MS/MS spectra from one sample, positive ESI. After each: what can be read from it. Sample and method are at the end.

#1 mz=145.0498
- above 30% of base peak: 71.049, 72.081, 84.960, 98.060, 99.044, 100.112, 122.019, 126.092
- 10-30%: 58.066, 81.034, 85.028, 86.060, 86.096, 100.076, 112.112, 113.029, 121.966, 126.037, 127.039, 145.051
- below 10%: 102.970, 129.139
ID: Mass differences fit H2O to 127.039, CH2O2 to 99.044, CH2O2 + H2O to 81.034, C2H2O3 to 71.049. Fragments with one fitting formula: 127.039 C6H7O3+, 99.044 C5H7O2+, 85.028 C4H5O2+, 81.034 C5H5O+, 71.049 C4H7O+. No formula scored well. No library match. Observed at 33 s.

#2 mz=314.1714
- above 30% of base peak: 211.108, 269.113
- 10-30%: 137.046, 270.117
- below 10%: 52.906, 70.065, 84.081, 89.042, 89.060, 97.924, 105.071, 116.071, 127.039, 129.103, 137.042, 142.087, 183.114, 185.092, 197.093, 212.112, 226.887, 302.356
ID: Ion formula probably C14H24N3O5+. Estimated probability 0.66. Observed at 31 s.
Annotated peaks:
70.065 = C4H8N+
84.081 = C5H10N+
89.060 = C4H9O2+
129.103 = C6H13N2O+
197.093 = C9H13N2O3+
211.108 = C10H15N2O3+
269.113 = C12H17N2O5+ (C2H7N lost)

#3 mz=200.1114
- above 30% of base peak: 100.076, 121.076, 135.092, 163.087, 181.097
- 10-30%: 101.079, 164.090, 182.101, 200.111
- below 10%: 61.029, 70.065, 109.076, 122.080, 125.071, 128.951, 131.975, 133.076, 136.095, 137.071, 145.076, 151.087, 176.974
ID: Ion C9H15N2O3+, likely [M+H]+ of C9H14N2O3; structure open. Class: Diazines. The selected precursor is its M+1 isotope peak. Estimated probability 0.88. Observed at 30 s.

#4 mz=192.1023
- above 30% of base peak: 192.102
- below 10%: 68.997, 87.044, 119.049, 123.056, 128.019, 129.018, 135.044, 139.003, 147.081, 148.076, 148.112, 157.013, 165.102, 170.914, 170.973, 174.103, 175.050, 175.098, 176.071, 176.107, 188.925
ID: Ion formula probably C11H14NO2+. The call may need more than this one scan. Observed at 39 s.

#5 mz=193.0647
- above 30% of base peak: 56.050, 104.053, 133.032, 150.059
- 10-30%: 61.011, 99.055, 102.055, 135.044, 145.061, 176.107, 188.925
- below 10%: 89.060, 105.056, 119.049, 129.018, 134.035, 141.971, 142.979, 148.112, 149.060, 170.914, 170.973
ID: Tentatively N-carbamyl-methionine, CSCCC(NC(N)=O)C(=O)O (C6H12N2O3S, [M+H]+). Class: Carboxylic acids and derivatives. Estimated probability 0.70. Observed at 44 s.
Ranked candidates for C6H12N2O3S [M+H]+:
N-carbamyl-methionine, CSCCC(NC(N)=O)C(=O)O (0.70)
not listed (0.30)
Annotated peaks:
56.050 = C3H6N+
61.011 = C2H5S+
99.055 = C4H7N2O+ (C2H6O2S lost)
102.055 = C4H8NO2+ (C2H5NOS lost)
104.053 = C4H10NS+ (C2H3NO3 lost)
133.032 = C5H9O2S+ (CH4N2O lost)
145.061 = C5H9N2O3+ (CH4S lost)
150.059 = C5H12NO2S+ (HNCO lost)

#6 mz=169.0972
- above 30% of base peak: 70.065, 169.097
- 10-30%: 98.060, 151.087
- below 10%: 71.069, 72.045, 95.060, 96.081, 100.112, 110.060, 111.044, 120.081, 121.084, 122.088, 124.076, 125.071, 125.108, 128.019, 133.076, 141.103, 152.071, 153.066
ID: Tentatively Cyclo(-Ala-Pro), CC1N=C(O)C2CCCN2C1=O (C8H12N2O2, [M+H]+). Class: Carboxylic acids and derivatives. Estimated probability 0.69. Observed at 30 s.
Ranked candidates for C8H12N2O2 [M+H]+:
Cyclo(-Ala-Pro), CC1N=C(O)C2CCCN2C1=O (0.69)
not listed (0.31)
Annotated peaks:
70.065 = C4H8N+ (C4H5NO2 lost)
72.045 = C3H6NO+ (C5H7NO lost)
98.060 = C5H8NO+ (C3H5NO lost)
124.076 = C7H10NO+ (CH3NO lost)
133.076 = C8H9N2+ (2 H2O lost)
141.103 = C7H13N2O+ (CO lost)
151.087 = C8H11N2O+ (H2O lost)
152.071 = C8H10NO2+ (NH3 lost)
169.097 = precursor

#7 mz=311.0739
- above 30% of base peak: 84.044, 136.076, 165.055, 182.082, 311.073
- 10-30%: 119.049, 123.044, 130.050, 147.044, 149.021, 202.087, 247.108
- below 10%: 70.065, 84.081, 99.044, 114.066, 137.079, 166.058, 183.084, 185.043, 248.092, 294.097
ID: Ion formula probably C12H16NaO8+. Some main peaks are unassigned, so the spectrum may be mixed. Observed at 32 s.

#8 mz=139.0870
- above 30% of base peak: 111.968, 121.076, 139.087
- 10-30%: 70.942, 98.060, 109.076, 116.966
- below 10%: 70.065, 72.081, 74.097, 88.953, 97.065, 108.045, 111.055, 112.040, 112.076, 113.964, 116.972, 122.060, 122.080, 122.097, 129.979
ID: Ion C7H11N2O+, likely [M+H]+ of C7H10N2O; structure open. Estimated probability 0.84. Observed at 40 s.
Ranked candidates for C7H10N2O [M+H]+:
3-(2-methyl-1H-imidazol-5-yl)prop-2-en-1-ol, Cc1ncc(C=CCO)[nH]1 (0.08)
3-(5-methyl-1H-imidazol-4-yl)prop-2-en-1-ol, Cc1[nH]cnc1C=CCO (0.07)
not listed (0.85)
Annotated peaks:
70.065 = C4H8N+ (C3H3NO lost)
72.081 = C4H10N+ (C3HNO lost)
97.065 = C6H9O+ (CH2N2 lost)
98.060 = C5H8NO+ (C2H3N lost)
108.045 = C6H6NO+ (CH5N lost)
109.076 = C6H9N2+ (CH2O lost)
112.076 = C6H10NO+ (HCN lost)
121.076 = C7H9N2+ (H2O lost)
122.060 = C7H8NO+ (NH3 lost)
139.087 = precursor

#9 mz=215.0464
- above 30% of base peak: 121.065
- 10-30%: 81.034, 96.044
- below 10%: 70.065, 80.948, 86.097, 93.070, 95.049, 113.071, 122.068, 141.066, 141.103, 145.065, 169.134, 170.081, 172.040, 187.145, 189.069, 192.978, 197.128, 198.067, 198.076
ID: Ion formula C6H12N2NaO3S+; adduct and structure open. Another ion of the same compound would help confirm this. Some main peaks are unassigned, so the spectrum may be mixed. Observed at 45 s.

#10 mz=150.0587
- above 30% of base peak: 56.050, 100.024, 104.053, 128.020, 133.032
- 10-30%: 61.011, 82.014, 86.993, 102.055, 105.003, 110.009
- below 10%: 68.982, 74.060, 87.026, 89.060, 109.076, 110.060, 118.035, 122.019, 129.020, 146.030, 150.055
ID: Ion formula C5H12NO2S+; adduct and structure open. May be an in-source fragment. Some main peaks are unassigned, so the spectrum may be mixed. Observed at 43 s.

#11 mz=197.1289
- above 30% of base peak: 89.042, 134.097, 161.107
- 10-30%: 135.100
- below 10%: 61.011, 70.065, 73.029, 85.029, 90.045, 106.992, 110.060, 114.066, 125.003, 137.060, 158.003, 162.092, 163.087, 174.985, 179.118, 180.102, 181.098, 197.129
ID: Ion formula probably C10H17N2O2+. Estimated probability 0.82. Observed at 37 s.
Ranked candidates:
fusaric acid, CCCCc1ccc(C(=O)O)nc1 as [M+NH4]+ (0.08)
Amyclenomycin, NC1C=CC(CCC(N)C(=O)O)C=C1 as [M+H]+ (0.05)
not listed (0.87)
Annotated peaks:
70.065 = C4H8N+
73.029 = C3H5O2+
85.029 = C4H5O2+
110.060 = C6H8NO+ (C4H9NO lost)
134.097 = C9H12N+ (CH5NO2 lost)
137.060 = C8H9O2+ (C2H8N2 lost)
161.107 = C10H13N2+ (2 H2O lost)
162.092 = C10H12NO+ (H2O + NH3 lost)
163.087 = C9H11N2O+ (CH6O lost)
179.118 = C10H15N2O+ (H2O lost)
180.102 = C10H14NO2+ (NH3 lost)
181.098 = C9H13N2O2+ (CH4 lost)
197.129 = precursor

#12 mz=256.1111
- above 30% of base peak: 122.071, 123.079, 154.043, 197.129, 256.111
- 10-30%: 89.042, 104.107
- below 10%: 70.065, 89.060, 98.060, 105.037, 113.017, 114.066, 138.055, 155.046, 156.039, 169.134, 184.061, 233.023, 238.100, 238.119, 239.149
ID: Tentative formulas, best first: C11H18N3O2S+ (score 0.72, explains 76%). The first would be C11H17N3O2S as [M+H]+. If C11H18N3O2S+: fragment formulas: 197.129 C10H17N2O2+, 169.134 C9H17N2O+, 154.043 C6H8N3S+, 122.071 C6H8N3+, 105.037 C4H9OS+, 104.107 C5H14NO+, 89.042 C4H9S+. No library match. Observed at 27 s.

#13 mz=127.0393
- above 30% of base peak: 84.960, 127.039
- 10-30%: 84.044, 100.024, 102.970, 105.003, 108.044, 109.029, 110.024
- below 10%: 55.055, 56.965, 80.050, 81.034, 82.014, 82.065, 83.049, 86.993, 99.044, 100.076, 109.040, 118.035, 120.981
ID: Ion formula probably C6H7O3+. Observed at 30 s.

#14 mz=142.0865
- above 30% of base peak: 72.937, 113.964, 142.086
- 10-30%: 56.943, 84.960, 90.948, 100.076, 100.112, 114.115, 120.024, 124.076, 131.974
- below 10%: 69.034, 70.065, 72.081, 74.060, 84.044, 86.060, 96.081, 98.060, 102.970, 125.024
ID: Ion formula probably C7H12NO2+. Some main peaks are unassigned, so the spectrum may be mixed. Observed at 32 s.

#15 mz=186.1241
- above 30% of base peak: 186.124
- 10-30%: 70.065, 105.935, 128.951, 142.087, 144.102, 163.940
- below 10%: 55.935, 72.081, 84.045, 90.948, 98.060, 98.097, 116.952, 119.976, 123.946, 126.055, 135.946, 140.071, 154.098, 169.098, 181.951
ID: Ion C8H16N3O2+, likely [M+H]+ of C8H15N3O2; structure open. Estimated probability 0.82. Observed at 34 s.
Annotated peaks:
70.065 = C4H8N+
72.081 = C4H10N+
84.045 = C4H6NO+
98.060 = C5H8NO+ (C3H8N2O lost)
98.097 = C6H12N+ (C2H4N2O2 lost)
126.055 = C6H8NO2+ (C2H8N2 lost)
140.071 = C7H10NO2+ (CH6N2 lost)
142.087 = C7H12NO2+ (CH4N2 lost)
144.102 = C7H14NO2+ (CH2N2 lost)
154.098 = C7H12N3O+ (CH4O lost)
169.098 = C8H13N2O2+ (NH3 lost)
186.124 = precursor

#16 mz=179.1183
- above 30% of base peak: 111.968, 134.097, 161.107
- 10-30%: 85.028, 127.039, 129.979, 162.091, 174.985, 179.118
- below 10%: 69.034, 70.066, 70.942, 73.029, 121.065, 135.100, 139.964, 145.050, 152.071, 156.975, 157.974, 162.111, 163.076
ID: Ion formula probably C10H15N2O+. Another ion of the same compound would help confirm this. Estimated probability 0.80. Observed at 36 s.
Annotated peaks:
69.034 = C4H5O+
70.066 = C4H8N+
121.065 = C8H9O+ (C2H6N2 lost)
134.097 = C9H12N+ (CH3NO lost)
161.107 = C10H13N2+ (H2O lost)
162.091 = C10H12NO+ (NH3 lost)
179.118 = precursor

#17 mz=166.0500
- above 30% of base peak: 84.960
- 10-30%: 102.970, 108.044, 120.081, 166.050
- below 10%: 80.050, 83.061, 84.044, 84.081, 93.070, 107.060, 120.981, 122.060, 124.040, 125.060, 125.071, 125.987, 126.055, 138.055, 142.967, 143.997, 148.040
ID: Ion formula probably C8H8NO3+. The call may need more than this one scan. Some main peaks are unassigned, so the spectrum may be mixed. Observed at 45 s.

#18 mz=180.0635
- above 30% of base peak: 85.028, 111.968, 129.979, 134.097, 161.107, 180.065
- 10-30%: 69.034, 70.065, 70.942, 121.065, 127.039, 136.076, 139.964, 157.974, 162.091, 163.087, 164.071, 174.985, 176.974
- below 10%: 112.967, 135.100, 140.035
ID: Fragments with one fitting formula: 127.039 C6H7O3+, 85.028 C4H5O2+, 70.065 C4H8N+, 69.034 C4H5O+. No formula scored well. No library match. Observed at 34 s.

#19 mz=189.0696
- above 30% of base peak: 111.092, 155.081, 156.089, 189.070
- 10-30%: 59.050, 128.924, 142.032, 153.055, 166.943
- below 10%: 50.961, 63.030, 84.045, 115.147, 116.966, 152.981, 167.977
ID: Ion formula probably C7H13N2O2S+. Estimated probability 0.57. Observed at 42 s.
Annotated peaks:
59.050 = C3H7O+
84.045 = C4H6NO+
111.092 = C6H11N2+ (CH2O2S lost)
142.032 = C6H8NOS+ (CH5NO lost)
155.081 = C7H11N2O2+ (H2S lost)
189.070 = precursor

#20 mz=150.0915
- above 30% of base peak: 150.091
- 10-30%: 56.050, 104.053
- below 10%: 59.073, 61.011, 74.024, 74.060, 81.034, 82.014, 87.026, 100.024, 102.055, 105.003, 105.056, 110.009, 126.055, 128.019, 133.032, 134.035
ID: Fragments with one fitting formula: 56.050 C3H6N+. No formula scored well. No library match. Observed at 25 s.

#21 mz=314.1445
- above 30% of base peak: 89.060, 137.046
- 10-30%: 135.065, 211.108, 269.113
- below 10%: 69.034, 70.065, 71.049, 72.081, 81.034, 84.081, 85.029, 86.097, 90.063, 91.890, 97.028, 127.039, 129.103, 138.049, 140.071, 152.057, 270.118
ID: Ion C11H24NO9+, likely [M+NH4]+ of C11H20O9; structure open. This scan alone may not settle the call. Estimated probability 0.90. Observed at 27 s.
Annotated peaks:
71.049 = C4H7O+
85.029 = C4H5O2+
89.060 = C4H9O2+
127.039 = C6H7O3+
135.065 = C5H11O4+

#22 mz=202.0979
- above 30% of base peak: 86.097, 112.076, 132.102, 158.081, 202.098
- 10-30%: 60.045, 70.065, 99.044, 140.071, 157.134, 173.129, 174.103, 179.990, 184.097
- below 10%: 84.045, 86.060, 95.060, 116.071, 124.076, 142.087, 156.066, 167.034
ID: Mass differences fit CO to 174.103. Fragments with one fitting formula: 174.103 C10H12N3+, 124.076 C7H10NO+, 112.076 C6H10NO+, 95.060 C5H7N2+, 86.097 C5H12N+, 86.060 C4H8NO+, 84.045 C4H6NO+, 70.065 C4H8N+, 60.045 C2H6NO+. No formula scored well. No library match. Observed at 36 s.

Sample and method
Sample origin: Mus musculus
Mass spectrometer: Q Exactive
Sample: a blank or control run
Material: feces
Project: Mono-Colonized GF Reporter Mice
